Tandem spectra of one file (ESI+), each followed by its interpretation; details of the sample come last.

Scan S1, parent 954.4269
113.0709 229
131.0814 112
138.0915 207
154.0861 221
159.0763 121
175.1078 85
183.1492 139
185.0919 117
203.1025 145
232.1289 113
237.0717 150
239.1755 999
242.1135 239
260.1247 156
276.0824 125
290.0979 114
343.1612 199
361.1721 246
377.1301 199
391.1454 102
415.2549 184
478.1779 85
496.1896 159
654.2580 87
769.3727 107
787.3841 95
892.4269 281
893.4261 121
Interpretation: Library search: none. No formula scored well. By mass alone: 159.0763 C6H11N2O3+, 154.0861 C8H12NO2+, 138.0915 C8H12NO+, 131.0814 C5H11N2O2+, 113.0709 C5H9N2O+. tR 48 s.

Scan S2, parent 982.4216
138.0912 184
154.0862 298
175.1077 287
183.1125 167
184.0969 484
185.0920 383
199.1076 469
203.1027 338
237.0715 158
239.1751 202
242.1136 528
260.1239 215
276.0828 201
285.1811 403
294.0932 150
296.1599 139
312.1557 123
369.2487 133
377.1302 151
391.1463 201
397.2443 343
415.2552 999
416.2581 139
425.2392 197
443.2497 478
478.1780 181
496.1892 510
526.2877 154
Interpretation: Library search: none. No formula scored well. By mass alone: 154.0862 C8H12NO2+, 138.0912 C8H12NO+. tR 61 s.

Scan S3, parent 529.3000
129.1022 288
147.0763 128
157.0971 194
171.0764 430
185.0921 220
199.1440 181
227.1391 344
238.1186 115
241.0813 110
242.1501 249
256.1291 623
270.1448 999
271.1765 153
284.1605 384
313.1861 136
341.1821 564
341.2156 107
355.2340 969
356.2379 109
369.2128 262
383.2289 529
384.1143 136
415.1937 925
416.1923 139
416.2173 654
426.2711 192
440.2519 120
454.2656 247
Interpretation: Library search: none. No formula scored well. By mass alone: 171.0764 C7H11N2O3+, 157.0971 C7H13N2O2+, 147.0763 C5H11N2O3+, 129.1022 C6H13N2O+. tR 111 s.

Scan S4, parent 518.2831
102.0549 66 C4H8NO2+
110.0713 41 C5H8N3+
116.0707 39
129.1023 86 C6H13N2O+
136.0756 38
167.0816 37
173.1286 33
185.0919 62 C8H13N2O3+
185.1649 190 C10H21N2O+
189.1234 285 C8H17N2O3+
195.0765 241 C9H11N2O3+
201.1233 63 C9H17N2O3+
203.1026 43 C8H15N2O4+
213.0870 914 C9H13N2O4+
213.1599 237 C11H21N2O2+
214.0906 40
215.1391 33
231.0977 226 C9H15N2O5+
243.1344 32
245.1135 35
259.0930 33
266.1501 183 C13H20N3O3+
284.1605 68 C13H22N3O4+
288.1921 62 C13H26N3O4+
294.1451 244 C14H20N3O4+
312.1555 999 C14H22N3O5+
313.1585 85
330.1661 303 C14H24N3O6+
Interpretation: C22H40N5O9+; most likely C22H39N5O9 as [M+H]+. No structure assigned. A better scan would help confirm this. tR 117 s.

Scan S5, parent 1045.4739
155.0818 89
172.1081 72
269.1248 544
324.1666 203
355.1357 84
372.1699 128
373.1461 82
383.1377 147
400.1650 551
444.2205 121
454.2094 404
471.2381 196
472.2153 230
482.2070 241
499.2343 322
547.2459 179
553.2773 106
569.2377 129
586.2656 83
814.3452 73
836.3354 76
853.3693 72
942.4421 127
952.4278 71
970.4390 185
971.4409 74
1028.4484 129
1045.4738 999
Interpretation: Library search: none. No formula scored well. Precursor loses NH3 to 1028.4484. By mass alone: 172.1081 C7H14N3O2+, 155.0818 C7H11N2O2+. tR 120 s.

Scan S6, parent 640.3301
110.0713 28
116.0706 181 C5H10NO2+
127.0866 25
129.1022 56 C6H13N2O+
136.0756 34
143.0816 30
155.0816 21
171.0764 166 C7H11N2O3+
173.0922 84 C7H13N2O3+
185.0921 39
242.1135 121 C10H16N3O4+
245.0773 32
256.1656 24
284.1604 84 C13H22N3O4+
286.1398 999 C12H20N3O5+
287.1436 74
325.1871 42
327.2028 249
328.2061 26
355.1976 108
440.2507 20
525.2667 27
640.3298 171 C28H46N7O10+ (precursor)
Interpretation: Best ion formula, uncertain: C28H46N7O10+. tR 123 s.

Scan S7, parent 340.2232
100.0756 20
110.0713 25
116.0706 38
120.0808 27
132.1019 169 C6H14NO2+
153.1386 24
167.1543 999 C10H19N2+
168.1575 68
181.0972 222 C9H13N2O2+
181.1337 22
195.1492 924 C11H19N2O+
196.1526 63
197.1285 33
209.0921 178 C10H13N2O3+
209.1285 29
223.1442 850 C12H19N2O2+
224.1479 75
241.1549 20
243.1703 263 C12H23N2O3+ (loss of C5H7NO)
244.1736 24
317.1285 56
340.2231 234 C17H30N3O4+ (precursor)
Interpretation: Best ion formula, uncertain: C17H30N3O4+. tR 137 s.

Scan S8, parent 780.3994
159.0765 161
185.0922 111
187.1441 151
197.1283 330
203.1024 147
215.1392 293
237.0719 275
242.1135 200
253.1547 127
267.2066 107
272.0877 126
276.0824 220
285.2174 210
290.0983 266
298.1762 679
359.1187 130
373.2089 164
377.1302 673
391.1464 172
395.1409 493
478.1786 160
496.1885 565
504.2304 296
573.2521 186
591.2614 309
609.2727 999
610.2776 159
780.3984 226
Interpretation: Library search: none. No formula scored well. By mass alone: 159.0765 C6H11N2O3+. tR 146 s.

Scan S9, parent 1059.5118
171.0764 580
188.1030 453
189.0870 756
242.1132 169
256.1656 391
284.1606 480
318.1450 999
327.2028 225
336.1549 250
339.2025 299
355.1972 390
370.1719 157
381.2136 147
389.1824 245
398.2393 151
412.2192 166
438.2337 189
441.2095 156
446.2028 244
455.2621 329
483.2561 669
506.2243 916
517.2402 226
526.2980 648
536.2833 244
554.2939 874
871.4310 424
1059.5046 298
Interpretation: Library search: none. No formula scored well. By mass alone: 171.0764 C7H11N2O3+. tR 157 s.

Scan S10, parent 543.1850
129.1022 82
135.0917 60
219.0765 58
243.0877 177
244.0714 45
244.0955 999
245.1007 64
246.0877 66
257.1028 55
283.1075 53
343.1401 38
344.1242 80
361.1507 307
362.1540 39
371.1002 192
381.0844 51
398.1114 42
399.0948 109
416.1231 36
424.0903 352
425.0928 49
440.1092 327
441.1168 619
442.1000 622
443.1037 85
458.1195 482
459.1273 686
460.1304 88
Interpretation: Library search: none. No formula scored well. By mass alone: 135.0917 C8H11N2+, 129.1022 C6H13N2O+. tR 181 s.

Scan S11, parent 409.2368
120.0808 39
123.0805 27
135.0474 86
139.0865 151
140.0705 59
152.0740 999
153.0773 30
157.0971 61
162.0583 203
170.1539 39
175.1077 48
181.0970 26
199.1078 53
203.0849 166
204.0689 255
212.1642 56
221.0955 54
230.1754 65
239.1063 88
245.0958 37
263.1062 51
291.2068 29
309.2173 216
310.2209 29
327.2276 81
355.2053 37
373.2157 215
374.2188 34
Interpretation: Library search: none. Tentative formulas, best first: C18H37N2O6S+ (100% of fragment height). Precursor loses 2 H2O to 373.2157. By mass alone: 157.0971 C7H13N2O2+, 140.0705 C7H10NO2+, 139.0865 C7H11N2O+. tR 237 s.

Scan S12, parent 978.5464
111.0440 620 C6H7O2+
113.0596 45 C6H9O2+
117.0546 230 C5H9O3+
127.0389 66 C6H7O3+
129.0546 926 C6H9O3+
147.0651 270 C6H11O4+
153.0546 224 C8H9O3+
153.1273 128 C10H17O+
157.0496 46 C7H9O4+
159.0652 59 C7H11O4+
163.0601 999 C6H11O5+
164.0917 144 C6H14NO4+
171.0651 83 C8H11O4+
171.1379 261 C10H19O2+
183.0651 80 C9H11O4+
189.0756 95 C8H13O5+
189.1485 48 C10H21O3+
193.0858 50 C11H13O3+
201.0756 144 C9H13O5+
213.0757 90 C10H13O5+
221.0809 38
239.0913 652 C12H15O5+
240.0946 47
257.1019 266 C12H17O6+
275.1124 479 C12H19O7+
276.1157 38
293.1230 639 C12H21O8+
294.1264 48
Interpretation: C44H84NO22+; most likely C22H40O11 as [2M+NH4]+. No structure assigned. This ion alone may not settle the call. tR 283 s.

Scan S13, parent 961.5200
111.0440 937 C6H7O2+
113.0596 75 C6H9O2+
121.0648 40
127.0389 51 C6H7O3+
129.0546 566 C6H9O3+
147.0652 138 C6H11O4+
149.0598 46 C9H9O2+
151.0755 36
153.0546 353 C8H9O3+
153.1274 95 C10H17O+
157.0496 89 C7H9O4+
159.0652 63 C7H11O4+
171.0652 90 C8H11O4+
171.1379 127 C10H19O2+
179.0702 49 C10H11O3+
183.0651 76 C9H11O4+
193.0859 98 C11H13O3+
195.0651 51 C10H11O4+
201.0757 142 C9H13O5+
213.0757 105 C10H13O5+
221.0808 76 C12H13O4+
239.0914 999 C12H15O5+
240.0948 81
257.1019 352 C12H17O6+
275.1125 459 C12H19O7+
276.1160 44
293.1230 557 C12H21O8+
385.1496 38
Interpretation: Best ion formula, uncertain: C44H81O22+. This ion alone may not settle the call. tR 284 s.

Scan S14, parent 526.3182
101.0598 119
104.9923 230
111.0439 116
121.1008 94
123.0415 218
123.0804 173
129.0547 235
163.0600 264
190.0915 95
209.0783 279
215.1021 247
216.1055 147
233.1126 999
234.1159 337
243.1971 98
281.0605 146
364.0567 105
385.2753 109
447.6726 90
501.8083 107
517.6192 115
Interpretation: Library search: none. No formula scored well. By mass alone: 129.0547 C6H9O3+, 123.0804 C8H11O+, 121.1008 C9H13+, 111.0439 C6H7O2+, 101.0598 C5H9O2+. tR 286 s.

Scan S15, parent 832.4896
111.0441 650 C6H7O2+
113.0597 57 C6H9O2+
117.0546 244 C5H9O3+
127.0390 60 C6H7O3+
129.0546 967 C6H9O3+
147.0652 266 C6H11O4+
153.0547 229 C8H9O3+
153.1275 190 C10H17O+
157.0496 51 C7H9O4+
159.0654 63 C7H11O4+
163.0602 999 C6H11O5+
164.0635 45
164.0919 162 C6H14NO4+
171.0653 75 C8H11O4+
171.1380 360 C10H19O2+
183.0653 89 C9H11O4+
189.0758 96 C8H13O5+
189.1487 66 C10H21O3+
193.0856 41 C11H13O3+
201.0757 119 C9H13O5+
213.0758 96 C10H13O5+
221.0807 43 C12H13O4+
239.0915 609 C12H15O5+
240.0948 47
257.1020 237 C12H17O6+
275.1126 423 C12H19O7+
293.1231 612 C12H21O8+
294.1263 49
Interpretation: C38H74NO18+; most likely C38H70O18 as [M+NH4]+. No structure assigned. tR 289 s.

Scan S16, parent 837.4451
211.1303 70 C10H20NaO3+
315.1051 382 C12H20NaO8+
316.1086 31
333.1154 46 C12H22NaO9+
357.1891 105 C16H30NaO7+
503.2464 999 C22H40NaO11+
504.2498 162
Interpretation: C38H70NaO18+; most likely C38H70O18 as [M+Na]+. No structure assigned. This ion alone may not settle the call. tR 289 s.

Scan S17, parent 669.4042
111.0441 999 C6H7O2+
113.0596 62 C6H9O2+
123.0805 47 C8H11O+
129.0546 788 C6H9O3+
130.0581 44
135.1167 169 C10H15+
147.0654 161 C6H11O4+
153.0546 217 C8H9O3+
153.1275 488 C10H17O+
159.0651 50 C7H11O4+
171.0654 92 C8H11O4+
171.1380 541 C10H19O2+
172.1411 47
179.0704 48 C10H11O3+
181.7974 39
183.0652 73 C9H11O4+
189.0759 48 C8H13O5+
189.1490 38
195.0656 42 C10H11O4+
201.0756 157 C9H13O5+
221.0811 39
239.0914 420 C12H15O5+
240.0950 36
257.1023 128 C12H17O6+
275.1125 306 C12H19O7+
293.1234 219 C12H21O8+
379.8754 42
498.7084 41
Interpretation: Best ion formula, uncertain: C32H61O14+. tR 289 s.

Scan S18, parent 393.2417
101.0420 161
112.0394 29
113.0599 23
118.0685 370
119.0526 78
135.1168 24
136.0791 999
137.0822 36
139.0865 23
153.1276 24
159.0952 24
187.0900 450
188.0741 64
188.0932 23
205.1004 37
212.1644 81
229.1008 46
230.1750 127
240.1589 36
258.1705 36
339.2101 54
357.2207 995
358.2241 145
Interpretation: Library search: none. Tentative formulas, best first: C18H37N2O5S+ (89% of fragment height). Precursor loses 2 H2O to 357.2207. tR 296 s.

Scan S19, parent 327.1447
267.0877 94 C14H11N4O2+ (loss of C3H8O)
271.0827 23
285.0981 68 C14H13N4O3+ (loss of C3H6)
294.1111 106 C16H14N4O2+•
309.1345 999 C17H17N4O2+ (loss of H2O)
310.1381 106
327.1451 220 C17H19N4O3+ (precursor)
Interpretation: Best ion formula, uncertain: C17H19N4O3+. tR 313 s.

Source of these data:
Species: Variovorax sp. YR752
MS platform: Q Exactive
This injection: material: culture supernatant; method: C18 reverse phase, positive mode, Q Exactive; extract: methanol-water (1:1); strain: Variovorax sp. YR752; medium: R2A
Study: Populus trees 153 microbial isolates
